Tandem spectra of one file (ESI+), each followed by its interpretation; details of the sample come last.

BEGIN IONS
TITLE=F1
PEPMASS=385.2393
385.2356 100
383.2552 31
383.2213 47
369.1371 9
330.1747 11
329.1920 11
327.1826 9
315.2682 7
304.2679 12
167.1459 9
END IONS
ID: Tentative composition C24H33O4+. A better scan would help confirm this. Observed at 7.3 min.

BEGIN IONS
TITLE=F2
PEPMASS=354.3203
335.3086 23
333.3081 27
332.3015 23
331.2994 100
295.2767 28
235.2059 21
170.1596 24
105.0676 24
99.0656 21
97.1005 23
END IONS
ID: Low-mass fragments fit 99.0656 C3H7N4+, 97.1005 C7H13+. Observed at 7.3 min.

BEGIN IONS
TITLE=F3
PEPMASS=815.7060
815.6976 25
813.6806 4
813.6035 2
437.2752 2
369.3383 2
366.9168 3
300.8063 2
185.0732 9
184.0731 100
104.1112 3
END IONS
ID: C47H96N2O6P+; most likely C47H95N2O6P as [M+H]+. No structure assigned. Likely class: Sphingolipids. Confidence 0.87. Observed at 7.4 min.
Peak assignments: 184.0731: C5H15NO4P+ | 815.6976: C47H96N2O6P+ (precursor)

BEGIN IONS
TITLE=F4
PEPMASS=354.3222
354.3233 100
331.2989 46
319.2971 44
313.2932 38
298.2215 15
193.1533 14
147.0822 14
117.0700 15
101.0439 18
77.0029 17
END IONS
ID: Low-mass fragments fit 117.0700 C9H9+. Observed at 7.3 min.

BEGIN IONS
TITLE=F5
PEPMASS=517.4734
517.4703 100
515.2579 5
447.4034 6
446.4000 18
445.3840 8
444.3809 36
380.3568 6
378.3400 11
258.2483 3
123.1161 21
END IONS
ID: Low-mass fragments fit 123.1161 C9H15+. Candidate ion formulas, none certain: C33H61N2O2+, score 0.30. Observed at 7.5 min.

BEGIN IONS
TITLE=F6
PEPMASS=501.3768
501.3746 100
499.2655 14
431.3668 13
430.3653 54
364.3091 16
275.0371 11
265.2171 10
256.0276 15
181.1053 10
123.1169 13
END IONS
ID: Low-mass fragments fit 123.1169 C9H15+. Observed at 7.3 min.

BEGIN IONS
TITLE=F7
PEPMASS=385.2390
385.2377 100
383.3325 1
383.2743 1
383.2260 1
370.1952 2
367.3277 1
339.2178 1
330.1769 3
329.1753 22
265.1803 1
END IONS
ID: Tentative composition C24H33O4+. A better scan would help confirm this. Confidence 0.79. Observed at 7.3 min.
Peak assignments: 329.1753: C20H25O4+ loss of C4H8 | 385.2377: C24H33O4+ (precursor)

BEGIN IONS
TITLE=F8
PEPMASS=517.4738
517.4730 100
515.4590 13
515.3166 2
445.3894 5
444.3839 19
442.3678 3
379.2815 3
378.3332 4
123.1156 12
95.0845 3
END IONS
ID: Candidate ion formulas, none certain: C33H61N2O2+, score 0.54. If right, neutral C33H60N2O2, [M+H]+. Under C33H61N2O2+: fragment formulas: 444.3839 C29H50NO2+, 123.1156 C9H15+, 95.0845 C7H11+. Observed at 7.3 min.

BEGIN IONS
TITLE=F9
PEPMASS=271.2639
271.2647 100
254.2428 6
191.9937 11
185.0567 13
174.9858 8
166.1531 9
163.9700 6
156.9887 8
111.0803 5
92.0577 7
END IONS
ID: Tentative composition C17H35O2+. Observed at 7.7 min.

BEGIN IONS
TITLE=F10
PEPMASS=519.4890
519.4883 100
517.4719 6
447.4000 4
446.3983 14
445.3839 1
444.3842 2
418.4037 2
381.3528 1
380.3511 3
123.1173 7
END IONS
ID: C33H63N2O2+; most likely C33H62N2O2 as [M+H]+. No structure assigned. Confidence 0.75. Observed at 7.6 min.
Peak assignments: 123.1173: C9H15+ | 380.3511: C24H46NO2+ | 418.4037: C28H52NO+ | 446.3983: C29H52NO2+ loss of C4H11N | 519.4883: C33H63N2O2+ (precursor)
Ranked candidates for C33H62N2O2 [M+H]+: CCCCCCCCCCCCCCCCCCCCC1CC(=O)N(C2CC(C)(C)NC(C)(C)C2)C1=O (in silico) (0.19) | other (0.81)

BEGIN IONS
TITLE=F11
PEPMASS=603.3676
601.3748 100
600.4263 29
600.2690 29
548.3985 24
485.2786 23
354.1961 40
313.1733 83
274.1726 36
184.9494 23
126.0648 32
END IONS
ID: Composition C36H52NaO6+; not identified further. A better scan would help confirm this. Some main peaks are unassigned, so the spectrum may be mixed. Observed at 7.1 min.

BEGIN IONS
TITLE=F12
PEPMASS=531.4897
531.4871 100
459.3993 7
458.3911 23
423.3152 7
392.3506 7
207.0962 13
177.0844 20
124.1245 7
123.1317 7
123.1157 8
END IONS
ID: Tentative composition C34H63N2O2+. A better scan would help confirm this. Observed at 7.4 min.

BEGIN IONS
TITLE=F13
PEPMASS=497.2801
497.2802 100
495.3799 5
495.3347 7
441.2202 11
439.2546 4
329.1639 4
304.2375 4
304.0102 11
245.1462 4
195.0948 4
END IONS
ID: Composition C28H43NaO4P+; not identified further. Another ion of the same compound would help confirm this. Observed at 7.6 min.

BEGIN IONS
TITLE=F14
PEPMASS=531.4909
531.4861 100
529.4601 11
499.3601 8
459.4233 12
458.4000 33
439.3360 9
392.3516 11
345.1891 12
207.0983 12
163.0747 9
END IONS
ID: Tentative composition C34H63N2O2+. A better scan would help confirm this. Observed at 7.4 min.

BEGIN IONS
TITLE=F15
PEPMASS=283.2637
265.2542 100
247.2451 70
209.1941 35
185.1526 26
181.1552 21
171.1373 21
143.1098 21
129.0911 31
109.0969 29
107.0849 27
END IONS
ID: Composition C18H35O2+; not identified further. Observed at 7.7 min.

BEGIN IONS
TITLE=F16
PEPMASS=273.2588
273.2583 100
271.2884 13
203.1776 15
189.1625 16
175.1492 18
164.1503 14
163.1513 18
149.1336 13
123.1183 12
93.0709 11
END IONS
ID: Composition C20H33+; not identified further. Observed at 7.4 min.

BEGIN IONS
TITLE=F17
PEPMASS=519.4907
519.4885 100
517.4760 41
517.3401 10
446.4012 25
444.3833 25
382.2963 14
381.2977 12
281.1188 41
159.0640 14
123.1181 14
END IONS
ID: Tentative composition C33H63N2O2+. A better scan would help confirm this. Observed at 7.8 min.

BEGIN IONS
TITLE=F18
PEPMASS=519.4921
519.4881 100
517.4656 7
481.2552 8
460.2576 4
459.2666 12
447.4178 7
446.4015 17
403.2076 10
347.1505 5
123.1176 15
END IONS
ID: Tentative composition C33H63N2O2+. A better scan would help confirm this. Observed at 7.7 min.

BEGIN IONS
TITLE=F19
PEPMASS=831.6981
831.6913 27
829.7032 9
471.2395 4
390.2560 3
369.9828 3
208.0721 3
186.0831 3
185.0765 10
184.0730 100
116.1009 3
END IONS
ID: C47H96N2O7P+; most likely C47H95N2O7P as [M+H]+. No structure assigned. Confidence 0.79. Observed at 7.4 min.
Peak assignments: 184.0730: C5H15NO4P+ | 831.6913: C47H96N2O7P+ (precursor)

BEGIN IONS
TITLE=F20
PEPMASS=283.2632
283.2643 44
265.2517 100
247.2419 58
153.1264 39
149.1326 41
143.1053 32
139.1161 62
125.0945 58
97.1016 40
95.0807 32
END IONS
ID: Composition C18H35O2+; not identified further. Some main peaks are unassigned, so the spectrum may be mixed. Observed at 7.6 min.

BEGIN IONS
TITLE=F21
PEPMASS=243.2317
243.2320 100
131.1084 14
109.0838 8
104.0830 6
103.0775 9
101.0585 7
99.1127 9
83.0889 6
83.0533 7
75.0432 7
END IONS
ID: Composition C15H31O2+; not identified further. Observed at 7.2 min.

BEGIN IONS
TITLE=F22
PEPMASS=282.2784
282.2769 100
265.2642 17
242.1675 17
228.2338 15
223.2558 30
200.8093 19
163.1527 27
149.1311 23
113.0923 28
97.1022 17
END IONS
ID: Tentative composition C18H36NO+. Observed at 7.4 min.

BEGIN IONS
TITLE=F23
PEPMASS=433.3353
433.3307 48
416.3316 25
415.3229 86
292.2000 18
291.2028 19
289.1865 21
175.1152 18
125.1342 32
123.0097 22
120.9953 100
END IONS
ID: Neutral losses: H2O to 415.3229. Observed at 7.6 min.

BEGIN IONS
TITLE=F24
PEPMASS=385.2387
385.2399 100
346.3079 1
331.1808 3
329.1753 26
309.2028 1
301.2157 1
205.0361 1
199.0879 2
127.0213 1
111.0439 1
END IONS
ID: Tentative composition C24H33O4+. A better scan would help confirm this. Confidence 0.79. Observed at 7.3 min.
Peak assignments: 329.1753: C20H25O4+ loss of C4H8 | 385.2399: C24H33O4+ (precursor)

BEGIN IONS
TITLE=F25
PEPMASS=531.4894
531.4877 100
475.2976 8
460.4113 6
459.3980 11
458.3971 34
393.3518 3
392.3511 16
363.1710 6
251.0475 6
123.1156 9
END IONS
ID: C34H63N2O2+; most likely C34H62N2O2 as [M+H]+. No structure assigned. Confidence 0.76. Observed at 7.6 min.
Peak assignments: 123.1156: C9H15+ | 392.3511: C25H46NO2+ | 458.3971: C30H52NO2+ loss of C4H11N | 531.4877: C34H63N2O2+ (precursor)

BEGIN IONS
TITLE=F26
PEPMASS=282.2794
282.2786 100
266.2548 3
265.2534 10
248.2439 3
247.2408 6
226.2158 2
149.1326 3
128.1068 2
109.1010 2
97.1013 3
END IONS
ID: Tentatively the lipid FA 18:1 amide (C18H35NO, [M+H]+). Confidence 0.59. Observed at 7.2 min.
Peak assignments: 97.1013: C7H13+ | 109.1010: C8H13+ | 128.1068: C7H14NO+ | 149.1326: C11H17+ | 226.2158: C14H28NO+ loss of C4H8 | 247.2408: C18H31+ loss of H2O + NH3 | 265.2534: C18H33O+ loss of NH3 | 282.2786: C18H36NO+ (precursor)

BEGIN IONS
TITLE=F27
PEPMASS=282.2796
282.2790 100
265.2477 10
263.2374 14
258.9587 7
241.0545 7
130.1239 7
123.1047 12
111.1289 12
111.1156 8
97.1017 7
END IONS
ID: Tentative composition C18H36NO+. Observed at 7.4 min.

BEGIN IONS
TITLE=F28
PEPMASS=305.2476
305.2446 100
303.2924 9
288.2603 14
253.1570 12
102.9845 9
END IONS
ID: Composition C18H34NaO2+; not identified further. Another ion of the same compound would help confirm this. Observed at 7.7 min.

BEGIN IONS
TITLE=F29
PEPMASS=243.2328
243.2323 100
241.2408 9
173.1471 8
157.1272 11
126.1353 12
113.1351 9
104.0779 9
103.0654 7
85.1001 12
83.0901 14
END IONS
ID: Composition C15H31O2+; not identified further. A better scan would help confirm this. Observed at 7.2 min.

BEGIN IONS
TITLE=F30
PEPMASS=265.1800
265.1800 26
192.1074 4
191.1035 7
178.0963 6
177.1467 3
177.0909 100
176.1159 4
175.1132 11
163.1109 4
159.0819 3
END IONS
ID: Tentative composition C16H25O3+. A better scan would help confirm this. Confidence 0.71. Observed at 7.8 min.
Peak assignments: 177.0909: C11H13O2+ loss of C5H12O | 265.1800: C16H25O3+ (precursor)

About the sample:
Organism or sample type: Homo sapiens
Instrument: maXis
Study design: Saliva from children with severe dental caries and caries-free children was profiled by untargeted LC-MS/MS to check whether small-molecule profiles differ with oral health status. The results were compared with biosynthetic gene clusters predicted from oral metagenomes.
Extract: methanol-water (4:1)
Dentition stage: Primary
Material: saliva
Clinical group: healthy, caries free
Method: C18 reverse phase, ESI positive, maXis
Project: Children Saliva
Tags: Saliva Childhood Caries Health
